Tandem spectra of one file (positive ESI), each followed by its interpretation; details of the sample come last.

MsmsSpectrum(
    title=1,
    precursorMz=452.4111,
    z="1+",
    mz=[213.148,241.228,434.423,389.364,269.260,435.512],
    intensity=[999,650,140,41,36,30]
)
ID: Tentative composition C28H54NO3+. This ion alone may not settle the call. It comes off at 13.0 min.

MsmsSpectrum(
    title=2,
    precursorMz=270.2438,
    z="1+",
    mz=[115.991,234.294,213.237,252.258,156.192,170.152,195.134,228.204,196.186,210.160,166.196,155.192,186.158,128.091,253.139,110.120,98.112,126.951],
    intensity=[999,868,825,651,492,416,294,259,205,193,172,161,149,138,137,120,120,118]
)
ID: Tentative composition C16H32NO2+. Much of the strong signal is not assigned to this ion. It comes off at 13.0 min.

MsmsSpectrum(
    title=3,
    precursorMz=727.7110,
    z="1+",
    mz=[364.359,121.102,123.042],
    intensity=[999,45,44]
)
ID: The ion at 364.359 would be the monomer if this is a proton-bound dimer. Tentative formulas, best first: C48H91N2O2+ 0.35. It comes off at 13.0 min.

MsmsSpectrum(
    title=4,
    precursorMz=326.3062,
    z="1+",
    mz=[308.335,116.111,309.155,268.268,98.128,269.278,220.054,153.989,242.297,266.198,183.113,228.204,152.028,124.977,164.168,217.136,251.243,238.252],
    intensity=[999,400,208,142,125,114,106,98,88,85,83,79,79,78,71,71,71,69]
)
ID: Tentative composition C20H40NO2+. Much of the strong signal is not assigned to this ion. It comes off at 13.1 min.

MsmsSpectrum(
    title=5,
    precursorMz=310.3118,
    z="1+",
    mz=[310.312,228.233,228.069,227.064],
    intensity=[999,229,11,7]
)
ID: C20H40NO+; most likely C20H39NO as [M+H]+. No structure assigned. (p = 0.72). It comes off at 13.3 min.
Peak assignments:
  228.233: C14H30NO+ (C6H10 lost)
  310.312: C20H40NO+ (precursor)
Structure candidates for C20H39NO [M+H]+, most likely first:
  N-cyclohexyltetradecanamide, CCCCCCCCCCCCCC(=O)NC1CCCCC1, p=0.38
  not listed, p=0.62

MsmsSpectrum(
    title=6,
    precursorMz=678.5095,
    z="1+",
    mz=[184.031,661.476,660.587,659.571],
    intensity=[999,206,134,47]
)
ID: Ion formula C36H73NO8P+; adduct and structure open. This scan alone may not settle the call. It comes off at 13.4 min.

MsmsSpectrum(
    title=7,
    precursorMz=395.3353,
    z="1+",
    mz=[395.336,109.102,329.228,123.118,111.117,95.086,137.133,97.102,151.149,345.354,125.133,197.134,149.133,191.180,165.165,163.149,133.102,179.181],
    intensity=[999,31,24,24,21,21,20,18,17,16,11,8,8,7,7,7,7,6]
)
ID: Tentative composition C25H47OS+. (p = 0.53). It comes off at 13.7 min.
Peak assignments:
  95.086: C7H11+
  97.102: C7H13+
  109.102: C8H13+
  111.117: C8H15+
  123.118: C9H15+
  125.133: C9H17+
  133.102: C10H13+
  137.133: C10H17+
  149.133: C11H17+
  151.149: C11H19+
  163.149: C12H19+
  165.165: C12H21+
  179.181: C13H23+
  191.180: C14H23+
  345.354: C25H45+ (H2OS lost)
  395.336: C25H47OS+ (precursor)

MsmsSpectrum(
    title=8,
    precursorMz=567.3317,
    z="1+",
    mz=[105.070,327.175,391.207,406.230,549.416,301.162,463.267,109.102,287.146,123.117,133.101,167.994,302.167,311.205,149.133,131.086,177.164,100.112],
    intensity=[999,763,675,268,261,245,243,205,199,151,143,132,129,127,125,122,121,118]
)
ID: Tentative composition C29H52KO8+. This ion alone may not settle the call. It comes off at 14.0 min.

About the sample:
Source: Homo sapiens
Mass spectrometer: LTQ Orbitrap Velos
Preparation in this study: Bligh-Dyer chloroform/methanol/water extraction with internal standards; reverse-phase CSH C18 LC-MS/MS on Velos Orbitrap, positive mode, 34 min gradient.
Material: cells
Treatment: SARS-CoV-2 infection (USA-WA1/2020)
Strain: HEK293T-ACE2
Time: 24 h
Project: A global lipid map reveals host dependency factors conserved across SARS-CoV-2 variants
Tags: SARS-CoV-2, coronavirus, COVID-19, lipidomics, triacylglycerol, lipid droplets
